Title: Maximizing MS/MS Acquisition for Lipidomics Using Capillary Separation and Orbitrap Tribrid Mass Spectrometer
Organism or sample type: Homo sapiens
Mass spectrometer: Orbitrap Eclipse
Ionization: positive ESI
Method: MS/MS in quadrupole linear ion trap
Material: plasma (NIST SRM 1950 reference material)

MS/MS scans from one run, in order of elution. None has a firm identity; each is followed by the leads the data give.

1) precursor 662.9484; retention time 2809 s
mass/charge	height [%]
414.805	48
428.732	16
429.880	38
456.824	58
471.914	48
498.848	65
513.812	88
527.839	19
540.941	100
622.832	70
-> Likely inorganic or metal-containing ion. Confidence 0.65.

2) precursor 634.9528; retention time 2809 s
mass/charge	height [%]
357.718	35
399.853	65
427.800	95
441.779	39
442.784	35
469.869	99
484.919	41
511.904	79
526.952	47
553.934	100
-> Likely inorganic or metal-containing ion. Confidence 0.65.

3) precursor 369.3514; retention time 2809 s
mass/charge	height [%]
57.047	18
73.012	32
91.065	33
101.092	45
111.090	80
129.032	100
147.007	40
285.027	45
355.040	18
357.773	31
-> Best ion formula, uncertain: C27H45+. Possibly formed in the source. Much of the strong signal is not assigned to this ion.

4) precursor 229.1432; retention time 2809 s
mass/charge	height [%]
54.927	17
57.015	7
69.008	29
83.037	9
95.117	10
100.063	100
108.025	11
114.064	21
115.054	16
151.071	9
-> Best ion formula, uncertain: C12H21O4+. Another ion of the same compound would help confirm this. Much of the strong signal is not assigned to this ion.

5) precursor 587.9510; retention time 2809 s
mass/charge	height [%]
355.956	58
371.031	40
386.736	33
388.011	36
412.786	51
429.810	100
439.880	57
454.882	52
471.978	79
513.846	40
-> Likely inorganic or metal-containing ion. Confidence 0.65.

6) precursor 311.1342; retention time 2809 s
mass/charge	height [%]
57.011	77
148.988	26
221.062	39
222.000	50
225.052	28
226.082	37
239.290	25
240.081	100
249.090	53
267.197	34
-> Likely siloxane background ion. This scan alone may not settle the call. Confidence 0.93.

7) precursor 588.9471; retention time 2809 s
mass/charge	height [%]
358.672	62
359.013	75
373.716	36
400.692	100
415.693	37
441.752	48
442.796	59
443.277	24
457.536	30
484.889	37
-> Likely inorganic or metal-containing ion. Confidence 0.65.

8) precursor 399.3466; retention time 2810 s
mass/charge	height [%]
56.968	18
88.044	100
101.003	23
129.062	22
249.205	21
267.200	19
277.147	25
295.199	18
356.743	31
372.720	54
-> Best ion formula, uncertain: C24H47O4+. Much of the strong signal is not assigned to this ion.

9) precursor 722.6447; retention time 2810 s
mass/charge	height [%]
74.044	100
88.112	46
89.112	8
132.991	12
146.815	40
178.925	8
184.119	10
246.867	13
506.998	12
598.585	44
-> No formula scored well. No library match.

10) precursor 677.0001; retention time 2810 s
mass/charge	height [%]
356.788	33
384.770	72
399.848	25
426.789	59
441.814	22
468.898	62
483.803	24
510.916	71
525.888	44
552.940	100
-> Likely inorganic or metal-containing ion. Confidence 0.65.

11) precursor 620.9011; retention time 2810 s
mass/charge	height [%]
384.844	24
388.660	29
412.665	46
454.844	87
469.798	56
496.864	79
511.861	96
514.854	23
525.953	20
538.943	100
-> Likely inorganic or metal-containing ion. Confidence 0.65.

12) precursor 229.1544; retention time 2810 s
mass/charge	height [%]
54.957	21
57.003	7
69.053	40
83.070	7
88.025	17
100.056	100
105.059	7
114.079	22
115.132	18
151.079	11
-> Best ion formula, uncertain: C11H21N2O3+. This scan alone may not settle the call. Much of the strong signal is not assigned to this ion.

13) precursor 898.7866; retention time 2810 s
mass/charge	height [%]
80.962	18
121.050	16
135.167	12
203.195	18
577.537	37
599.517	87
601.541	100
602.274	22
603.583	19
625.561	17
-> Best ion formula, uncertain: C57H104NO6+.

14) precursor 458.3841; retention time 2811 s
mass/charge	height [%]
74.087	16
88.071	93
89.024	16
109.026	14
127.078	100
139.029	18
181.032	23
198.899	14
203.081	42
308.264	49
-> No formula scored well. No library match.

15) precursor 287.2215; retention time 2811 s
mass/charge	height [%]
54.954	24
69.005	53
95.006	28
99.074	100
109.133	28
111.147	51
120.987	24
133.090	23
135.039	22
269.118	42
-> Best ion formula, uncertain: C16H31O4+. Much of the strong signal is not assigned to this ion.

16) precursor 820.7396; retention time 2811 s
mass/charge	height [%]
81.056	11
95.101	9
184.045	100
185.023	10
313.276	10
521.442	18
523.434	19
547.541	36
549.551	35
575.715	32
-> Best ion formula, uncertain: C51H98NO6+.

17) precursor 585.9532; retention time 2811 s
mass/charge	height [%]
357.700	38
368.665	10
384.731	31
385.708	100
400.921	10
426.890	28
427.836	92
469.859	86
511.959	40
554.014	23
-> Likely inorganic or metal-containing ion. Confidence 0.65.

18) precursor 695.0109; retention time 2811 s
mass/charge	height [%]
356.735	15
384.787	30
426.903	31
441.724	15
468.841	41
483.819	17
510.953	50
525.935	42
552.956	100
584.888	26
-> Likely inorganic or metal-containing ion. Confidence 0.65.

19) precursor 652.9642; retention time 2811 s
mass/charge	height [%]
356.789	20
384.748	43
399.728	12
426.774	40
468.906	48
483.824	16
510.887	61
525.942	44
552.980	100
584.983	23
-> Likely inorganic or metal-containing ion. Confidence 0.65.

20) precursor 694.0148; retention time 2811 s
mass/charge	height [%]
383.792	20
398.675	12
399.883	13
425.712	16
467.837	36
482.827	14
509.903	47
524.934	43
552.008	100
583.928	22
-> Likely inorganic or metal-containing ion. Confidence 0.65.

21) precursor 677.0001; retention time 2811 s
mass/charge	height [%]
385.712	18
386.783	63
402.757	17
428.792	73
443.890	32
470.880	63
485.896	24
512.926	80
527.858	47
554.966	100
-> Likely inorganic or metal-containing ion. Confidence 0.65.

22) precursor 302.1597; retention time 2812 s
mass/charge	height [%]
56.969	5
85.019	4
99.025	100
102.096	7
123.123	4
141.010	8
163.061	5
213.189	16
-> The ion is C14H24NO6+. This scan alone may not settle the call. Much of the strong signal is not assigned to this ion.

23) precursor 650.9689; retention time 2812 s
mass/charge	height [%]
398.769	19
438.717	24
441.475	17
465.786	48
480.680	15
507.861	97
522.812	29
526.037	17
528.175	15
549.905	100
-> Likely inorganic or metal-containing ion. Confidence 0.65.

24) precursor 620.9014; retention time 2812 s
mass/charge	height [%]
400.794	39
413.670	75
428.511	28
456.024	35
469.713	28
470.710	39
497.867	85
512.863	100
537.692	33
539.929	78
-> Likely inorganic or metal-containing ion. Confidence 0.65.

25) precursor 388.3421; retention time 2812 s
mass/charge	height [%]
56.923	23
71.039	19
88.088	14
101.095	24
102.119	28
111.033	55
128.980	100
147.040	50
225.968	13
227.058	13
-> Best ion formula, uncertain: C22H46NO4+. Much of the strong signal is not assigned to this ion.

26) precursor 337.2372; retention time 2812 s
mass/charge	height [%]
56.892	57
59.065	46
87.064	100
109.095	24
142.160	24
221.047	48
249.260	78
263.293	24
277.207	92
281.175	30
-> Best ion formula, uncertain: C20H33O4+. Much of the strong signal is not assigned to this ion.

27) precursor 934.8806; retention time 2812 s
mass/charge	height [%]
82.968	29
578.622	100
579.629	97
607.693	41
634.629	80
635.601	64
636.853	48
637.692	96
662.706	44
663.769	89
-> The ion is C59H116NO6+.

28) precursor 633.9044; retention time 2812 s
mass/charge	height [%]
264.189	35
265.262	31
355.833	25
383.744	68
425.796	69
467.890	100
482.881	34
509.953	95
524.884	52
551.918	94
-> Likely inorganic or metal-containing ion. Confidence 0.65.

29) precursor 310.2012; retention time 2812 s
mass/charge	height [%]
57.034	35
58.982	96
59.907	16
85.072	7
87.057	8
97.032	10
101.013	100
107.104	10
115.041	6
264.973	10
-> Best ion formula, uncertain: C17H28NO4+. Much of the strong signal is not assigned to this ion.

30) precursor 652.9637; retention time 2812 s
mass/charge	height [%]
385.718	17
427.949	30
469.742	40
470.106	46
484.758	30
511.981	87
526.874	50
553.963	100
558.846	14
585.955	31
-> Likely inorganic or metal-containing ion. Confidence 0.65.

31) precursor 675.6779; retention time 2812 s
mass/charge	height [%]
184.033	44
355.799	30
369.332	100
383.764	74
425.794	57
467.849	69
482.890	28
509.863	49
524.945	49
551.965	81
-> Likely inorganic or metal-containing ion. Confidence 0.65.

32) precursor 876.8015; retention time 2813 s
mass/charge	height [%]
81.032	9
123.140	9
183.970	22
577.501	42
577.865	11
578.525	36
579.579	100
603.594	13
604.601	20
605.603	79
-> Best ion formula, uncertain: C55H106NO6+.

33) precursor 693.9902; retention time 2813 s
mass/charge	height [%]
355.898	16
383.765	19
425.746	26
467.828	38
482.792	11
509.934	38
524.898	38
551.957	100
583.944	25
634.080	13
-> Likely inorganic or metal-containing ion. Confidence 0.65.

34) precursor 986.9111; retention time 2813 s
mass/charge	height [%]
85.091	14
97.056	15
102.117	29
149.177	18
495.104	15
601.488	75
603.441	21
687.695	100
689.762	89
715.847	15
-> Best ion formula, uncertain: C63H120NO6+.
